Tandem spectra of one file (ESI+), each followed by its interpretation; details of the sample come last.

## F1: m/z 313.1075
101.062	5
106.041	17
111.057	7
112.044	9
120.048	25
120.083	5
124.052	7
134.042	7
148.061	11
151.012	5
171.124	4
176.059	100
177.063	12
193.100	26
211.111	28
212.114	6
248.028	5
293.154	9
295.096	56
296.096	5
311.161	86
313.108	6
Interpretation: [M+H]+ of C14H12N6O3, probably Pteroic acid, Nc1nc(O)c2nc(CNc3ccc(C(=O)O)cc3)cnc2n1. Retention time: 157 s.

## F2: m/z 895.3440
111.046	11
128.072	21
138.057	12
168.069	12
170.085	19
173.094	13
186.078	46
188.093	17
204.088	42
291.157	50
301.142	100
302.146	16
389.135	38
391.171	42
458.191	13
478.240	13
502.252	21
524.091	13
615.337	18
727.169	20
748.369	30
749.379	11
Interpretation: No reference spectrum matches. Formula: undetermined. Small ions: 138.057 C7H8NO2+, 111.046 C6H7O2+. Retention time: 168 s.

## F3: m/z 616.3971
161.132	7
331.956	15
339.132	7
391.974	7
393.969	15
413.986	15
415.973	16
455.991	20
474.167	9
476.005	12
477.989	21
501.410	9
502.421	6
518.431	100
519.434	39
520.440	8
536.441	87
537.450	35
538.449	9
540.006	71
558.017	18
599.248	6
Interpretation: Ion C31H58N3O7S+, likely [M+H]+ of C31H57N3O7S; structure open. Some main peaks are unassigned, so the spectrum may be mixed. Retention time: 241 s.

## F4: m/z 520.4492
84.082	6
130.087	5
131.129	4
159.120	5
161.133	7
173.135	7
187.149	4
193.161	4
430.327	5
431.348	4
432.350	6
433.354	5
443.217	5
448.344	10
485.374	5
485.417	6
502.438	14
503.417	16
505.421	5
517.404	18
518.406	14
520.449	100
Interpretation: Tentative composition C31H58N3O3+. A better scan would help confirm this. Retention time: 264 s.

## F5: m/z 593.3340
180.104	100	C10H14NO2+
181.106	14
191.074	3
303.173	44	C17H23N2O3+
304.174	4
305.190	4
331.160	3
343.164	4	C14H23N4O6+
344.176	4
345.193	4
471.268	4
575.324	6
591.319	4
593.336	5	precursor
Interpretation: Tentatively Urobilinogen, CCC1=C(C)C(Cc2[nH]c(Cc3[nH]c(CC4NC(=O)C(C)=C4CC)c(C)c3CCC(=O)O)c(CCC(=O)O)c2C)NC1=O (C33H44N4O6, [M+H]+). Class: Tetrapyrroles and derivatives. Estimated probability 0.63. Retention time: 319 s.
Chance of each structure for C33H44N4O6 [M+H]+: Urobilinogen, CCC1=C(C)C(Cc2[nH]c(Cc3[nH]c(CC4NC(=O)C(C)=C4CC)c(C)c3CCC(=O)O)c(CCC(=O)O)c2C)NC1=O: 0.63; CCC1=C(C)C(Cc2[nH]c(Cc3[nH]c(CC4NC(=O)C(CC)=C4C)c(C)c3CCC(=O)O)c(CCC(=O)O)c2C)NC1=O: 0.06; something else: 0.31

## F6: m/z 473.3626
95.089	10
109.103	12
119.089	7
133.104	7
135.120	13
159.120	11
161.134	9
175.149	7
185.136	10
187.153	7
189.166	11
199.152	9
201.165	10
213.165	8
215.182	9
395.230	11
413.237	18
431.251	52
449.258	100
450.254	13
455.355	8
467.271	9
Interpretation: Tentative composition C30H49O4+. Some main peaks are unassigned, so the spectrum may be mixed. Retention time: 323 s.

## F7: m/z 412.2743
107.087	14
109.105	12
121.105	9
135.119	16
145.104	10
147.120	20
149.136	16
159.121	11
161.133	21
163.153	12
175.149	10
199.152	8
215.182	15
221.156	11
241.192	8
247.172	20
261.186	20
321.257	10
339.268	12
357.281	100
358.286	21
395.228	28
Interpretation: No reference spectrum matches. Formula: undetermined. Small ions: 135.119 C10H15+, 107.087 C8H11+. Retention time: 362 s.

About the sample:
Sample origin: Mus musculus
Instrument: maXis
Material: feces
Time: day 1 of C21
Genotype: TH-Cre
Treatment: control virus (no DREADD) with C21
